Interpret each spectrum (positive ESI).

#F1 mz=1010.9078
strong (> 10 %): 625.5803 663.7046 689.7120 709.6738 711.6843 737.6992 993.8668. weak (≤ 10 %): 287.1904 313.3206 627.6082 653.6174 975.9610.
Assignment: Best ion formula, uncertain: C65H120NO6+. tR 73.2 min.

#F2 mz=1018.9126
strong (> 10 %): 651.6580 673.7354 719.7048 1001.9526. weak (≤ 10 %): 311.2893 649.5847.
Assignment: Best ion formula, uncertain: C67H120NO5+. This scan alone may not settle the call. tR 73.3 min.

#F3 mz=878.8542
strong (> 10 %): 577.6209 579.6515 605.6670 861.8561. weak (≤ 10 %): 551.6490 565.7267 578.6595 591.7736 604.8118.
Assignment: Best ion formula, uncertain: C56H112NO5+. This scan alone may not settle the call. tR 73.3 min.

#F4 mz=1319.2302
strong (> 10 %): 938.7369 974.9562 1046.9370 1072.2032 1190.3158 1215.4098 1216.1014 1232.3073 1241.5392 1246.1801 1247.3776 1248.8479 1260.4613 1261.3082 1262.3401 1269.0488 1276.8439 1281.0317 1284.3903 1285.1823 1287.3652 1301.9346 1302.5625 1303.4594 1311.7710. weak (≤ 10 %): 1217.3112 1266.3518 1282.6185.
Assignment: Best ion formula, uncertain: C90H160NO4+. This ion alone may not settle the call. Much of the strong signal is not assigned to this ion. tR 73.3 min.

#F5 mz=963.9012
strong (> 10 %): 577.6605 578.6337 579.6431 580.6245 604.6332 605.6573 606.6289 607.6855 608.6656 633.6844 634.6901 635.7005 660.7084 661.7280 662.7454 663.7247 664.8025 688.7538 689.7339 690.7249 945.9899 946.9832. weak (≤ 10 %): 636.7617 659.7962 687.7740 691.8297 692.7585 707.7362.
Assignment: Best ion formula, uncertain: C60H119N2O6+. This ion alone may not settle the call. tR 73.2 min.

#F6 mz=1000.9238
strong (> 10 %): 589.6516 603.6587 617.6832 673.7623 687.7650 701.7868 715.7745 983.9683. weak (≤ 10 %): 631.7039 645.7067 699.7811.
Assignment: Best ion formula, uncertain: C64H122NO6+. tR 73.4 min.

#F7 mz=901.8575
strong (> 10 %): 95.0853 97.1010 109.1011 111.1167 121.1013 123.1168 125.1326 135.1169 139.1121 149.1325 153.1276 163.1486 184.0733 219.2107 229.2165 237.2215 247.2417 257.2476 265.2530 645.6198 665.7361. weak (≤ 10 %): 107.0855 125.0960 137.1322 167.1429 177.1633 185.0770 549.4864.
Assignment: Fragments with one fitting formula: 149.1325 C11H17+, 111.1167 C8H15+, 109.1011 C8H13+, 97.1010 C7H13+, 95.0853 C7H11+. tR 73.7 min.

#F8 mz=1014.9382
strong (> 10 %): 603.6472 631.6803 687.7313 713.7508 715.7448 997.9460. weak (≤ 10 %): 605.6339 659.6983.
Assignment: Best ion formula, uncertain: C65H124NO6+. This scan alone may not settle the call. tR 73.6 min.

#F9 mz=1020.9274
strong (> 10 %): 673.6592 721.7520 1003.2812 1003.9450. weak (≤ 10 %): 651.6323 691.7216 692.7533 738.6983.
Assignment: Best ion formula, uncertain: C67H122NO5+. This scan alone may not settle the call. tR 73.5 min.

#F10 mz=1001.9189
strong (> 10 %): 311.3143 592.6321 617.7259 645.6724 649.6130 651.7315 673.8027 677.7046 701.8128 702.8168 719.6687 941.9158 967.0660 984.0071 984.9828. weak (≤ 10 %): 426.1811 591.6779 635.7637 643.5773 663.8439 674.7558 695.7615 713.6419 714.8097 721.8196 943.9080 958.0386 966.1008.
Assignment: Best ion formula, uncertain: C63H121N2O6+. This ion alone may not settle the call. tR 73.2 min.

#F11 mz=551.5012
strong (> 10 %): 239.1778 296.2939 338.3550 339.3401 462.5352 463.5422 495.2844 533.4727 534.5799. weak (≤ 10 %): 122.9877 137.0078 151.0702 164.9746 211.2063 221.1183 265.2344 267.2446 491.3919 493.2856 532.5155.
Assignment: The ion is C35H67O4+. This scan alone may not settle the call. tR 73.2 min.

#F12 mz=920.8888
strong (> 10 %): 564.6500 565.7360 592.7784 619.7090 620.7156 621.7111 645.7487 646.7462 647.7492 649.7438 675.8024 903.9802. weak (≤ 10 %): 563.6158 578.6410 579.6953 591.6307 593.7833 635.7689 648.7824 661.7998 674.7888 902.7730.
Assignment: Best ion formula, uncertain: C59H116NO5+. What was isolated is the M+2 isotope of that ion. tR 73.6 min.

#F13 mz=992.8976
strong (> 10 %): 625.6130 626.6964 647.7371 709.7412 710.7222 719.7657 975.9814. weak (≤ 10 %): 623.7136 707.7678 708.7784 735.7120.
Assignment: Best ion formula, uncertain: C65H118NO5+. This scan alone may not settle the call. tR 73.3 min.

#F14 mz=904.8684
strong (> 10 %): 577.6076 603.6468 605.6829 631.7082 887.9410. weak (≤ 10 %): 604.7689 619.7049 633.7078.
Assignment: Best ion formula, uncertain: C58H114NO5+. This scan alone may not settle the call. tR 73.4 min.

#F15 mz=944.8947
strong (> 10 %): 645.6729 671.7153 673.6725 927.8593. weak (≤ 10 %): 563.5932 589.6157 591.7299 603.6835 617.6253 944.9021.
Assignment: Best ion formula, uncertain: C61H118NO5+. This scan alone may not settle the call. tR 73.5 min.

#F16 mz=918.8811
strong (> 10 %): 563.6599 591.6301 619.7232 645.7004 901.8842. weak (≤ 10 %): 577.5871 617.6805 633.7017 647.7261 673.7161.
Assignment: Best ion formula, uncertain: C59H116NO5+. This scan alone may not settle the call. tR 73.5 min.

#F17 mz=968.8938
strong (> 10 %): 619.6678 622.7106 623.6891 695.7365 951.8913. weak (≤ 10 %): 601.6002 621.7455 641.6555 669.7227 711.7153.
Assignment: Best ion formula, uncertain: C63H118NO5+. This scan alone may not settle the call. tR 73.4 min.

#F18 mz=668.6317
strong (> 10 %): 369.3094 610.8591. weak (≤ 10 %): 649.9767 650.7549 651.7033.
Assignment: The ion is C45H82NO2+. This scan alone may not settle the call. tR 73.3 min.

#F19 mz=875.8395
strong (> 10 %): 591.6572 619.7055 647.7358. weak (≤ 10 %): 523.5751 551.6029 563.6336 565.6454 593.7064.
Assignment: The ion is C57H111O5+. This scan alone may not settle the call. tR 73.6 min.

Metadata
Organism: Homo sapiens
MS platform: LTQ Orbitrap Velos
Sample: time: 12 hours; treatment: MERS-CoV expressing RFP infection; material: Calu-3 2B4 cells; method: lipidomics, positive mode
Study: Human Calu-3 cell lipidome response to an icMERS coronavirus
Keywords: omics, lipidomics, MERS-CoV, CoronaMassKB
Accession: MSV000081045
